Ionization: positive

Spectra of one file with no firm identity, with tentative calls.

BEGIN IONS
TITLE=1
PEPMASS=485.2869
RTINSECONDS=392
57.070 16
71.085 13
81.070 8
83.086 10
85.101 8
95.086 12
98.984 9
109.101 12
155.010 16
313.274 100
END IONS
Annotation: A weak lead: LPG 16:0, C22H45O9P, [M+H]+. Confidence 0.69.
Peak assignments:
- 57.070 C4H9+
- 71.085 C5H11+
- 81.070 C6H9+
- 83.086 C6H11+
- 85.101 C6H13+
- 95.086 C7H11+
- 98.984 H4O4P+
- 109.101 C8H13+
- 155.010 C3H8O5P+
- 313.274 C19H37O3+

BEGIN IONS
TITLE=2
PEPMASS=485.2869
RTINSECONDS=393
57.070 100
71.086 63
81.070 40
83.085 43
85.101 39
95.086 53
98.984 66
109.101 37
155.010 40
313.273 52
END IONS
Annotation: Probably LPG 16:0, C22H45O9P, as [M+H]+. Confidence 0.76.
Peak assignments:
- 57.070 C4H9+
- 71.086 C5H11+
- 81.070 C6H9+
- 83.085 C6H11+
- 85.101 C6H13+
- 95.086 C7H11+
- 98.984 H4O4P+
- 109.101 C8H13+
- 155.010 C3H8O5P+
- 313.273 C19H37O3+

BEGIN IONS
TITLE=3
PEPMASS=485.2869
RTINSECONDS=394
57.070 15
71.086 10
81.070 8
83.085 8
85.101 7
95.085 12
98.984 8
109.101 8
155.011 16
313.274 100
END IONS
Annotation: A weak lead: LPG 16:0, C22H45O9P, [M+H]+. Confidence 0.69.
Peak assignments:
- 57.070 C4H9+
- 71.086 C5H11+
- 81.070 C6H9+
- 83.085 C6H11+
- 85.101 C6H13+
- 95.085 C7H11+
- 98.984 H4O4P+
- 109.101 C8H13+
- 155.011 C3H8O5P+
- 313.274 C19H37O3+

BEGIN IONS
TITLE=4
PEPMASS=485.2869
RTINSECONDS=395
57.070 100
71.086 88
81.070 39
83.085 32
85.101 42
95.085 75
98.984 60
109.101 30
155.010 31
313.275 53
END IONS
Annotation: A weak lead: LPG 16:0, C22H45O9P, [M+H]+. Confidence 0.65.
Peak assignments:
- 57.070 C4H9+
- 71.086 C5H11+
- 81.070 C6H9+
- 83.085 C6H11+
- 85.101 C6H13+
- 95.085 C7H11+
- 98.984 H4O4P+
- 109.101 C8H13+
- 155.010 C3H8O5P+

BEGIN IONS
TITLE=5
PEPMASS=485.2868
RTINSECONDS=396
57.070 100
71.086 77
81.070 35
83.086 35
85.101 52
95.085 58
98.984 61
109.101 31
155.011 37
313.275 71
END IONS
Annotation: Probably LPG 16:0, C22H45O9P, as [M+H]+. A better scan would help confirm this. Confidence 0.72.
Peak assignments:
- 57.070 C4H9+
- 71.086 C5H11+
- 81.070 C6H9+
- 83.086 C6H11+
- 85.101 C6H13+
- 95.085 C7H11+
- 98.984 H4O4P+
- 109.101 C8H13+
- 155.011 C3H8O5P+
- 313.275 C19H37O3+

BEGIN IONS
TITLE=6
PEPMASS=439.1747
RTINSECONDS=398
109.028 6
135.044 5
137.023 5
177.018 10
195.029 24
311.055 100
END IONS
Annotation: Tentatively millewanin G, C=C(C)C(O)Cc1c(O)c(CC=C(C)C)c2occ(-c3ccc(O)c(O)c3)c(=O)c2c1O or a related isomer (C25H26O7, [M+H]+). Likely class: Isoflavonoids. Confidence 0.51.
Peak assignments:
- 109.028 C6H5O2+
- 135.044 C8H7O2+
- 137.023 C7H5O3+
- 177.018 C9H5O4+
- 195.029 C9H7O5+
- 311.055 C17H11O6+
Possible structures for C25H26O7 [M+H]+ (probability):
- CC(C)=CCc1c(O)c(CC=C(C)CO)c2occ(-c3ccc(O)c(O)c3)c(=O)c2c1O (in silico), p=0.06
- millewanin G, C=C(C)C(O)Cc1c(O)c(CC=C(C)C)c2occ(-c3ccc(O)c(O)c3)c(=O)c2c1O, p=0.04
- CC(C)=CCc1c(O)c(CC=C(C)CO)c(O)c2c(=O)c(-c3ccc(O)c(O)c3)coc12 (in silico), p=0.03
- something else, p=0.87

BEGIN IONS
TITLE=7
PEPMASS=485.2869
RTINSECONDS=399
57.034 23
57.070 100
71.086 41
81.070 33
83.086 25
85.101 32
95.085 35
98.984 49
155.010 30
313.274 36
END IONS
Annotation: Probably LPG 16:0, C22H45O9P, as [M+H]+. A better scan would help confirm this. Confidence 0.76.
Peak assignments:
- 57.034 C3H5O+
- 57.070 C4H9+
- 71.086 C5H11+
- 81.070 C6H9+
- 83.086 C6H11+
- 85.101 C6H13+
- 95.085 C7H11+
- 98.984 H4O4P+
- 155.010 C3H8O5P+
- 313.274 C19H37O3+

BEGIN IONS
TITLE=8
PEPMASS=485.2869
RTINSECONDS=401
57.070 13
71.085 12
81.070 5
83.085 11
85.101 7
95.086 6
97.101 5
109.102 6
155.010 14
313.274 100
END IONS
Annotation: A weak lead: LPG 16:0, C22H45O9P, [M+H]+. Confidence 0.68.
Peak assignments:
- 57.070 C4H9+
- 71.085 C5H11+
- 81.070 C6H9+
- 83.085 C6H11+
- 85.101 C6H13+
- 95.086 C7H11+
- 97.101 C7H13+
- 109.102 C8H13+
- 155.010 C3H8O5P+
- 313.274 C19H37O3+

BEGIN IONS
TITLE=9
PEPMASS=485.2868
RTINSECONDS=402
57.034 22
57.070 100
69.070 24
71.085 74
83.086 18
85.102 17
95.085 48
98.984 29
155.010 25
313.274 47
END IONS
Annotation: A weak lead: LPG 16:0, C22H45O9P, [M+H]+. Confidence 0.65.
Peak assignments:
- 57.034 C3H5O+
- 57.070 C4H9+
- 69.070 C5H9+
- 71.085 C5H11+
- 83.086 C6H11+
- 85.102 C6H13+
- 95.085 C7H11+
- 98.984 H4O4P+
- 155.010 C3H8O5P+
- 313.274 C19H37O3+

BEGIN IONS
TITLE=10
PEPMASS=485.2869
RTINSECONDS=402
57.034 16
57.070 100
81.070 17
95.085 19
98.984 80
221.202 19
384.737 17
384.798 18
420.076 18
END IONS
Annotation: A weak lead: LPG 16:0, C22H45O9P, [M+H]+. Confidence 0.64.
Peak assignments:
- 57.034 C3H5O+
- 57.070 C4H9+
- 81.070 C6H9+
- 95.085 C7H11+
- 98.984 H4O4P+

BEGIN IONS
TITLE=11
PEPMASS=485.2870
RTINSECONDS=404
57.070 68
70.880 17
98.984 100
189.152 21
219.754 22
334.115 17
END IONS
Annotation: A weak lead: LPG 16:0, C22H45O9P, [M+H]+. Confidence 0.57.
Peak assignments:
- 57.070 C4H9+
- 98.984 H4O4P+

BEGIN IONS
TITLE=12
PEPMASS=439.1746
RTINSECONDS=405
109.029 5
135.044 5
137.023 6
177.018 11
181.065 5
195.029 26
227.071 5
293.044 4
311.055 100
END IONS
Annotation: Tentatively millewanin G, C=C(C)C(O)Cc1c(O)c(CC=C(C)C)c2occ(-c3ccc(O)c(O)c3)c(=O)c2c1O or a related isomer (C25H26O7, [M+H]+). Confidence 0.51.
Peak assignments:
- 109.029 C6H5O2+
- 135.044 C8H7O2+
- 137.023 C7H5O3+
- 177.018 C9H5O4+
- 181.065 C13H9O+
- 195.029 C9H7O5+
- 293.044 C17H9O5+
- 311.055 C17H11O6+
Possible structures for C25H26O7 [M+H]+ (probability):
- CC(C)=CCc1c(O)c(CC=C(C)CO)c2occ(-c3ccc(O)c(O)c3)c(=O)c2c1O (in silico), p=0.06
- millewanin G, C=C(C)C(O)Cc1c(O)c(CC=C(C)C)c2occ(-c3ccc(O)c(O)c3)c(=O)c2c1O, p=0.04
- CC(C)=CCc1c(O)c(CC=C(C)CO)c(O)c2c(=O)c(-c3ccc(O)c(O)c3)coc12 (in silico), p=0.03
- something else, p=0.87

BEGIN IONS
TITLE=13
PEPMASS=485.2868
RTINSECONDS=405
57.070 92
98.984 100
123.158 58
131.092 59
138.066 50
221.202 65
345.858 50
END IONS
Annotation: Probably LPG 16:0, C22H45O9P, as [M+H]+. A better scan would help confirm this. Confidence 0.77.
Peak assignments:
- 57.070 C4H9+
- 98.984 H4O4P+

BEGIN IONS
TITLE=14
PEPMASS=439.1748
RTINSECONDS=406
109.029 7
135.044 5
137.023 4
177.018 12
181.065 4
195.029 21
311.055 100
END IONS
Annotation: Tentatively millewanin G, C=C(C)C(O)Cc1c(O)c(CC=C(C)C)c2occ(-c3ccc(O)c(O)c3)c(=O)c2c1O or a related isomer (C25H26O7, [M+H]+). Confidence 0.51.
Peak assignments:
- 109.029 C6H5O2+
- 135.044 C8H7O2+
- 137.023 C7H5O3+
- 177.018 C9H5O4+
- 181.065 C13H9O+
- 195.029 C9H7O5+
- 311.055 C17H11O6+
Possible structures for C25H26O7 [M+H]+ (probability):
- CC(C)=CCc1c(O)c(CC=C(C)CO)c2occ(-c3ccc(O)c(O)c3)c(=O)c2c1O (in silico), p=0.06
- millewanin G, C=C(C)C(O)Cc1c(O)c(CC=C(C)C)c2occ(-c3ccc(O)c(O)c3)c(=O)c2c1O, p=0.04
- CC(C)=CCc1c(O)c(CC=C(C)CO)c(O)c2c(=O)c(-c3ccc(O)c(O)c3)coc12 (in silico), p=0.03
- something else, p=0.87

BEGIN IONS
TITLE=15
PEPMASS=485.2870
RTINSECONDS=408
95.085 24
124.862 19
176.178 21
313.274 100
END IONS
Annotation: Probably LPG 16:0, C22H45O9P, as [M+H]+. Confidence 0.82.
Peak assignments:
- 95.085 C7H11+
- 313.274 C19H37O3+

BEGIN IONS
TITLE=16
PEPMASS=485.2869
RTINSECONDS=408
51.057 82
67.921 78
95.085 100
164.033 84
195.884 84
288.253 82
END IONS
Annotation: Best ion formula, uncertain: C22H46O9P+. A better scan would help confirm this. Some main peaks are unassigned, so the spectrum may be mixed.

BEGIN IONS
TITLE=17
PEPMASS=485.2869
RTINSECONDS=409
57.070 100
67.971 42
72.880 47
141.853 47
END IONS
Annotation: Best ion formula, uncertain: C22H46O9P+. A better scan would help confirm this. Some main peaks are unassigned, so the spectrum may be mixed.

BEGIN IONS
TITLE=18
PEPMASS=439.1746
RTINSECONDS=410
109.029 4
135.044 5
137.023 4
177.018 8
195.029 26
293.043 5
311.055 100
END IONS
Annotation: Tentatively millewanin G, C=C(C)C(O)Cc1c(O)c(CC=C(C)C)c2occ(-c3ccc(O)c(O)c3)c(=O)c2c1O or a related isomer (C25H26O7, [M+H]+). Likely class: Isoflavonoids. Confidence 0.51.
Peak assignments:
- 109.029 C6H5O2+
- 135.044 C8H7O2+
- 137.023 C7H5O3+
- 177.018 C9H5O4+
- 195.029 C9H7O5+
- 311.055 C17H11O6+
Possible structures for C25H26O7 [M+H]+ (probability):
- CC(C)=CCc1c(O)c(CC=C(C)CO)c2occ(-c3ccc(O)c(O)c3)c(=O)c2c1O (in silico), p=0.06
- millewanin G, C=C(C)C(O)Cc1c(O)c(CC=C(C)C)c2occ(-c3ccc(O)c(O)c3)c(=O)c2c1O, p=0.04
- CC(C)=CCc1c(O)c(CC=C(C)CO)c(O)c2c(=O)c(-c3ccc(O)c(O)c3)coc12 (in silico), p=0.03
- something else, p=0.87

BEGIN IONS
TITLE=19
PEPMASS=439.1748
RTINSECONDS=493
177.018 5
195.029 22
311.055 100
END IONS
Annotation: Likely formula C25H26O7 ([M+H]+, ion C25H27O7+). Confidence 0.84.
Peak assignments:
- 177.018 C9H5O4+
- 195.029 C9H7O5+
- 311.055 C17H11O6+

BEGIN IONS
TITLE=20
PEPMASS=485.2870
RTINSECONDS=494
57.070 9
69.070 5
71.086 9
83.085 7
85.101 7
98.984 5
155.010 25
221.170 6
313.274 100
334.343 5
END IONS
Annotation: A weak lead: LPG 16:0, C22H45O9P, [M+H]+. Confidence 0.67.
Peak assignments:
- 57.070 C4H9+
- 69.070 C5H9+
- 71.086 C5H11+
- 83.085 C6H11+
- 85.101 C6H13+
- 98.984 H4O4P+
- 155.010 C3H8O5P+
- 313.274 C19H37O3+

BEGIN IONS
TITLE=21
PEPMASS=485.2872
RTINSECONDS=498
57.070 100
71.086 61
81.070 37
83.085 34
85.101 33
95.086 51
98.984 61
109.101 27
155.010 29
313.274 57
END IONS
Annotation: Probably LPG 16:0, C22H45O9P, as [M+H]+. A better scan would help confirm this. Confidence 0.77.
Peak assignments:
- 57.070 C4H9+
- 71.086 C5H11+
- 81.070 C6H9+
- 83.085 C6H11+
- 85.101 C6H13+
- 95.086 C7H11+
- 98.984 H4O4P+
- 109.101 C8H13+
- 155.010 C3H8O5P+
- 313.274 C19H37O3+

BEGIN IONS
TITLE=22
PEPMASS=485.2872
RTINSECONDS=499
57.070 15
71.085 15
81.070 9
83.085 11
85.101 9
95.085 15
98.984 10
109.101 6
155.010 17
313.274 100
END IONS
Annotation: A weak lead: LPG 16:0, C22H45O9P, [M+H]+. Confidence 0.69.
Peak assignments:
- 57.070 C4H9+
- 71.085 C5H11+
- 81.070 C6H9+
- 83.085 C6H11+
- 85.101 C6H13+
- 95.085 C7H11+
- 98.984 H4O4P+
- 109.101 C8H13+
- 155.010 C3H8O5P+
- 313.274 C19H37O3+

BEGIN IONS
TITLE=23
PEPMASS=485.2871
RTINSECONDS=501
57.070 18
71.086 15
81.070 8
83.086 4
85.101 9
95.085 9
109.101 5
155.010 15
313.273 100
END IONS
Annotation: A weak lead: LPG 16:0, C22H45O9P, [M+H]+. Confidence 0.68.
Peak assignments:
- 57.070 C4H9+
- 71.086 C5H11+
- 81.070 C6H9+
- 83.086 C6H11+
- 85.101 C6H13+
- 95.085 C7H11+
- 109.101 C8H13+
- 155.010 C3H8O5P+
- 313.273 C19H37O3+

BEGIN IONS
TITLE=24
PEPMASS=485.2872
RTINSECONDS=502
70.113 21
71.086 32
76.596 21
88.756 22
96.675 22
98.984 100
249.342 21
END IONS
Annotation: Probably LPG 16:0, C22H45O9P, as [M+H]+. A better scan would help confirm this. Confidence 0.77.
Peak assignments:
- 71.086 C5H11+
- 98.984 H4O4P+

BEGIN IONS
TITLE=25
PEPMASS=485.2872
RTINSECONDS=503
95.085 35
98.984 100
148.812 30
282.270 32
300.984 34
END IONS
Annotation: Probably LPG 16:0, C22H45O9P, as [M+H]+. Confidence 0.82.
Peak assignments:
- 95.085 C7H11+
- 98.984 H4O4P+

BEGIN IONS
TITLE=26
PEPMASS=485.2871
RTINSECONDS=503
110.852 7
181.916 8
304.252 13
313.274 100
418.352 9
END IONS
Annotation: Probably LPG 16:0, C22H45O9P, as [M+H]+. Confidence 0.82.
Peak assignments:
- 313.274 C19H37O3+

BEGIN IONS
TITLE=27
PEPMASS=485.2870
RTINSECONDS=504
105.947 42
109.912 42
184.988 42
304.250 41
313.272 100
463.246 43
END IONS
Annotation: Best ion formula, uncertain: C22H46O9P+. Some main peaks are unassigned, so the spectrum may be mixed.
